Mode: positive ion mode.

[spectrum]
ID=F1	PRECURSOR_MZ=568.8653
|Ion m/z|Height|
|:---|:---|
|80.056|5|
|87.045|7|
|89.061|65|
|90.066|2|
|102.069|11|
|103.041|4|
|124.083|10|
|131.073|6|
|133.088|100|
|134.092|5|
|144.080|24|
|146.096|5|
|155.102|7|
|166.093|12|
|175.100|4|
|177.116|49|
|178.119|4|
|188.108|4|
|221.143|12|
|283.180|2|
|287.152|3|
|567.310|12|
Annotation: Small ions: 89.061 C4H9O2+, 87.045 C4H7O2+. tR 4.4 min.

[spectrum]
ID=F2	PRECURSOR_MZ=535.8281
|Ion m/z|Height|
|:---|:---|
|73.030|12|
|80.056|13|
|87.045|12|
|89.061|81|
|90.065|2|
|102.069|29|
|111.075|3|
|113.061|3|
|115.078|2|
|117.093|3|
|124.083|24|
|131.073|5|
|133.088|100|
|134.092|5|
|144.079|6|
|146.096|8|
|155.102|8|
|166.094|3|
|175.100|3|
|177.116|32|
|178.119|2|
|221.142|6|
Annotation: Small ions: 89.061 C4H9O2+, 87.045 C4H7O2+, 73.030 C3H5O2+. tR 4.3 min.

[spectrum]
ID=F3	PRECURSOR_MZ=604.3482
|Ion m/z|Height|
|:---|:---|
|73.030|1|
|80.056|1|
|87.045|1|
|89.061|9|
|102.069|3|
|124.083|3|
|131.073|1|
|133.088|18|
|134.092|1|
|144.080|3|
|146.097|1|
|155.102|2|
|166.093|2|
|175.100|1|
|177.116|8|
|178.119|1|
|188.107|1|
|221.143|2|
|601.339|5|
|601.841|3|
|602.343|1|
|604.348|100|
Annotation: Ion formula probably C31H51NNaO9+. Another ion of the same compound would help confirm this. Estimated probability 0.51. tR 4.4 min.
Peak formulas, by exact mass: 188.107 C12H14NO+; 155.102 C7H16NaO2+; 146.097 C10H12N+; 87.045 C4H7O2+; 73.030 C3H5O2+

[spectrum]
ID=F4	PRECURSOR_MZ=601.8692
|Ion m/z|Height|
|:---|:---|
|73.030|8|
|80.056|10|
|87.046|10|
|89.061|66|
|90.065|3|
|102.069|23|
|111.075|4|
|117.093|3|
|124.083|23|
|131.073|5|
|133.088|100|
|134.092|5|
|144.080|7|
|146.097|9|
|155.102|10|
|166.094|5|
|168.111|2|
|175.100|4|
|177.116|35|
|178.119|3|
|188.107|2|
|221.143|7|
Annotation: Small ions: 89.061 C4H9O2+, 87.046 C4H7O2+, 73.030 C3H5O2+. tR 4.4 min.

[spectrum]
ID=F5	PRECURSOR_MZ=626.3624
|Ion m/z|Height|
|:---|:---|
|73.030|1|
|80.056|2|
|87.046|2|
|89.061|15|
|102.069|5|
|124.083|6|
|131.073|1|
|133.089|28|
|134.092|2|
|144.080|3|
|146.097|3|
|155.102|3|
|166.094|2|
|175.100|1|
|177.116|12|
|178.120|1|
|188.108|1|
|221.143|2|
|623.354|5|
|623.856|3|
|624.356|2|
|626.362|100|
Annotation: Small ions: 146.097 C10H12N+, 89.061 C4H9O2+, 73.030 C3H5O2+. tR 4.4 min.

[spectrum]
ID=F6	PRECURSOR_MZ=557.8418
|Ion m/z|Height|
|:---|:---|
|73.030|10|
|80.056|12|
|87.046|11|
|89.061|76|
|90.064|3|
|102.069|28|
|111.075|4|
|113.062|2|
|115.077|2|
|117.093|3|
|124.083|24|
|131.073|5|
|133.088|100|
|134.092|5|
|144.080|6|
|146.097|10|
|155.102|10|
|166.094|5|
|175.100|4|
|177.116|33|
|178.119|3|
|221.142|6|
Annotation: Small ions: 89.061 C4H9O2+, 87.046 C4H7O2+, 73.030 C3H5O2+. tR 4.4 min.

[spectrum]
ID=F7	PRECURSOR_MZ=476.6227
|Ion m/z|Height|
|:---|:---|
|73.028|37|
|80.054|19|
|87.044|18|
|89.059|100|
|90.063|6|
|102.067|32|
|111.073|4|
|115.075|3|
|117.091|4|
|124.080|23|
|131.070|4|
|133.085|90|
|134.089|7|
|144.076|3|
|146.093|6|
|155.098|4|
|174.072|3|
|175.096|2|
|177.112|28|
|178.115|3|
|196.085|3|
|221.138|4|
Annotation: Small ions: 89.059 C4H9O2+, 87.044 C4H7O2+, 73.028 C3H5O2+. tR 4.5 min.

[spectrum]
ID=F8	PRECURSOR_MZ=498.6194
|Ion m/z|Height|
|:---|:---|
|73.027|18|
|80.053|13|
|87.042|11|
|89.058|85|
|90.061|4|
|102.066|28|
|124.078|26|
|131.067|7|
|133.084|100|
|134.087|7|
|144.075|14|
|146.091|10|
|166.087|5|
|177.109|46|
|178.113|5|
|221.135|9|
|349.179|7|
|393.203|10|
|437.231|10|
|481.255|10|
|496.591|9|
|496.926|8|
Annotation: Small ions: 144.075 C5H10N3O2+, 89.058 C4H9O2+, 87.042 C4H7O2+, 73.027 C3H5O2+. tR 4.6 min.

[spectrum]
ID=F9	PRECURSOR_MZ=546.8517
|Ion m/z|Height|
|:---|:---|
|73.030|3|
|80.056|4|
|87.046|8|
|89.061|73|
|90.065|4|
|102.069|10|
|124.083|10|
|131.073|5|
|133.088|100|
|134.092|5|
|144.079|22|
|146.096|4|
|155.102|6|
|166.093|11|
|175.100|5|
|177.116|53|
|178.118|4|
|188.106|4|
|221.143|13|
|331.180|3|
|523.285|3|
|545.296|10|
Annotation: Small ions: 89.061 C4H9O2+, 87.046 C4H7O2+. tR 4.4 min.

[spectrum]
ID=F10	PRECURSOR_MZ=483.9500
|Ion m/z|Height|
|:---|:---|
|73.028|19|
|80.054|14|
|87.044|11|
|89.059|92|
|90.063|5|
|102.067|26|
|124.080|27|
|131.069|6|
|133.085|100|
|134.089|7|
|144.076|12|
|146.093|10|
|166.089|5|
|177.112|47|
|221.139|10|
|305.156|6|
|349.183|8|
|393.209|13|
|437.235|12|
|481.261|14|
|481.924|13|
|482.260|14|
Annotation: Small ions: 89.059 C4H9O2+, 87.044 C4H7O2+, 73.028 C3H5O2+. tR 4.5 min.

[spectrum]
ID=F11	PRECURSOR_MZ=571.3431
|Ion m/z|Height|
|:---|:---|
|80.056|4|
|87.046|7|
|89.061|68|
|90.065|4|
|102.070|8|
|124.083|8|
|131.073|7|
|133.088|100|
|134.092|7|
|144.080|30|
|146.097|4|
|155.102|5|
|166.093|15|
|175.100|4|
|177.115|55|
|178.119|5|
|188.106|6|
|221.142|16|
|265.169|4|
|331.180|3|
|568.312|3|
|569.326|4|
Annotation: Small ions: 89.061 C4H9O2+, 87.046 C4H7O2+. tR 4.4 min.

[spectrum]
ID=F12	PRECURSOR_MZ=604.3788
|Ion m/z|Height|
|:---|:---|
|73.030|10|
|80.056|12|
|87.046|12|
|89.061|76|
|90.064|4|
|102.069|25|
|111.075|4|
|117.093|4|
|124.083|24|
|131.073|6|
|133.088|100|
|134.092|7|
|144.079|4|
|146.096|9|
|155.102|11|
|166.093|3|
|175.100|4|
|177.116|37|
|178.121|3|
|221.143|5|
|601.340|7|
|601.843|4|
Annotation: Small ions: 89.061 C4H9O2+, 87.046 C4H7O2+, 73.030 C3H5O2+. tR 4.4 min.

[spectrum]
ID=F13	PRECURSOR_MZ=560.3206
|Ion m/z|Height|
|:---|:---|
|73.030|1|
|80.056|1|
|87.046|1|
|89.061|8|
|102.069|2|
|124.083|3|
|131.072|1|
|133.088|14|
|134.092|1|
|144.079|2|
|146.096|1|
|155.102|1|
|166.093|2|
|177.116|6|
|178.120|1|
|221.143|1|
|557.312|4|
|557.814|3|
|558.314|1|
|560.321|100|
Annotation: Small ions: 89.061 C4H9O2+, 87.046 C4H7O2+. tR 4.4 min.

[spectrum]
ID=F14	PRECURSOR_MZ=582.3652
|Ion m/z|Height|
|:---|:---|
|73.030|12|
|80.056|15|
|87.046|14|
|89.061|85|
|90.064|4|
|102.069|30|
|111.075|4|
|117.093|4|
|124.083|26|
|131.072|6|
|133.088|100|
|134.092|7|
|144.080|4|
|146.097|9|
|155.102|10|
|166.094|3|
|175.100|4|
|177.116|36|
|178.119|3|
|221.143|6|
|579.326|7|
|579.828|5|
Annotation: Ion formula probably C31H52NO9+. A better scan would help confirm this. Estimated probability 0.73. tR 4.4 min.
Peak formulas, by exact mass: 146.097 C10H12N+; 144.080 C10H10N+; 87.046 C4H7O2+; 73.030 C3H5O2+

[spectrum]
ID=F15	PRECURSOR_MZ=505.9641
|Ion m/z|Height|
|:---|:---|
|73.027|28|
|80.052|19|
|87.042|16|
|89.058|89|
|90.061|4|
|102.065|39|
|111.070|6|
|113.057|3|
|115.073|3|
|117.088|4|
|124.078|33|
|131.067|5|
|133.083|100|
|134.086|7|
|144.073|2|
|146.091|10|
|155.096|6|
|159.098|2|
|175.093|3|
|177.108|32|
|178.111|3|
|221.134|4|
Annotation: Small ions: 89.058 C4H9O2+, 87.042 C4H7O2+, 73.027 C3H5O2+. tR 4.6 min.

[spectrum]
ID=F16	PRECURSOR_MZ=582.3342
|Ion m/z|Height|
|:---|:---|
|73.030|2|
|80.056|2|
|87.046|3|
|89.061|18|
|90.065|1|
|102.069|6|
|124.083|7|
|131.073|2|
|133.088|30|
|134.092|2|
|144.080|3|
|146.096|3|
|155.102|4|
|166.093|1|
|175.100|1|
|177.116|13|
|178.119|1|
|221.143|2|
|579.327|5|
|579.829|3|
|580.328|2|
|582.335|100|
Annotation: Small ions: 89.061 C4H9O2+, 87.046 C4H7O2+, 73.030 C3H5O2+. tR 4.4 min.

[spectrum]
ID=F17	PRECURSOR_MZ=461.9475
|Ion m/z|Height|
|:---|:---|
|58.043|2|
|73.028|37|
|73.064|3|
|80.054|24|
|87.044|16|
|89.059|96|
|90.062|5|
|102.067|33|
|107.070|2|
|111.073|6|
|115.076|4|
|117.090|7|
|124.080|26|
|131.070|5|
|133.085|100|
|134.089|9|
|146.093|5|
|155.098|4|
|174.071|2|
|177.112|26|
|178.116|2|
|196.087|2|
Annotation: Small ions: 89.059 C4H9O2+, 87.044 C4H7O2+, 73.028 C3H5O2+. tR 4.5 min.

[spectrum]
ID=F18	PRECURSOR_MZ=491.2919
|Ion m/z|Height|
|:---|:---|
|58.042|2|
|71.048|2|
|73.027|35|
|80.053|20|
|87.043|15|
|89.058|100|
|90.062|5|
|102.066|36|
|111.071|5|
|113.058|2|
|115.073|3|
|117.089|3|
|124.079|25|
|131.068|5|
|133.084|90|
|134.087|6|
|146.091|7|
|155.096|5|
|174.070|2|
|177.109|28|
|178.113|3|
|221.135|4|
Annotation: Small ions: 89.058 C4H9O2+, 87.043 C4H7O2+, 73.027 C3H5O2+. tR 4.6 min.

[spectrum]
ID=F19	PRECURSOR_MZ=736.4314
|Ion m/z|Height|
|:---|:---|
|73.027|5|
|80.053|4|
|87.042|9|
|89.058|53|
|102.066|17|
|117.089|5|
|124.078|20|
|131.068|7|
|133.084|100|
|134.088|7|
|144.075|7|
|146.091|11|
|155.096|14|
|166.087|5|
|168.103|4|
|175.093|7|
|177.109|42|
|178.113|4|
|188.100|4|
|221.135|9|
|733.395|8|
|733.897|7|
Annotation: Small ions: 144.075 C5H10N3O2+, 89.058 C4H9O2+, 87.042 C4H7O2+, 73.027 C3H5O2+. tR 4.6 min.

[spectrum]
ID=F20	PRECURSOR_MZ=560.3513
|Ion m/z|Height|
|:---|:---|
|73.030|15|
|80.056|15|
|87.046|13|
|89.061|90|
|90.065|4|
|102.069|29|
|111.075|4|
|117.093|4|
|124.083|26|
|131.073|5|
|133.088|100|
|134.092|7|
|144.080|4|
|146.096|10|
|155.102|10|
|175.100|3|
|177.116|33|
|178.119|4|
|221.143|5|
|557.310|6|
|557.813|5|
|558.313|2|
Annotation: Small ions: 89.061 C4H9O2+, 87.046 C4H7O2+, 73.030 C3H5O2+. tR 4.4 min.

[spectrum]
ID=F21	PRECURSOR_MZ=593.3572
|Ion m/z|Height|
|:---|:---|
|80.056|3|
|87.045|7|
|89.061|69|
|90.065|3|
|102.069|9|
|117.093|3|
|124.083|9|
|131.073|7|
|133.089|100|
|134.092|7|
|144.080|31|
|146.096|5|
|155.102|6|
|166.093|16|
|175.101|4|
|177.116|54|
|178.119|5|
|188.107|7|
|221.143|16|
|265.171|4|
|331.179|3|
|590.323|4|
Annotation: Small ions: 89.061 C4H9O2+, 87.045 C4H7O2+. tR 4.4 min.

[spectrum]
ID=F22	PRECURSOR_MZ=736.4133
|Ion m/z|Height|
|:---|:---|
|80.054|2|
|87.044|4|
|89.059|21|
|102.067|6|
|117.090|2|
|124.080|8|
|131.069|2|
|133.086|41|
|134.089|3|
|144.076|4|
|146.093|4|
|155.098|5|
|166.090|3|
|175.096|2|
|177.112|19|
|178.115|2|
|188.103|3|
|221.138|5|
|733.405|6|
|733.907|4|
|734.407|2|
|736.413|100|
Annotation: Small ions: 89.059 C4H9O2+, 87.044 C4H7O2+. tR 4.5 min.

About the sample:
Sample origin: Homo sapiens
Mass spectrometer: maXis
Method: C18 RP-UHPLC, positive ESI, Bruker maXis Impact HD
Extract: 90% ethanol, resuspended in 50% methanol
Material: feces (swab extract)
Dataset: feeding study
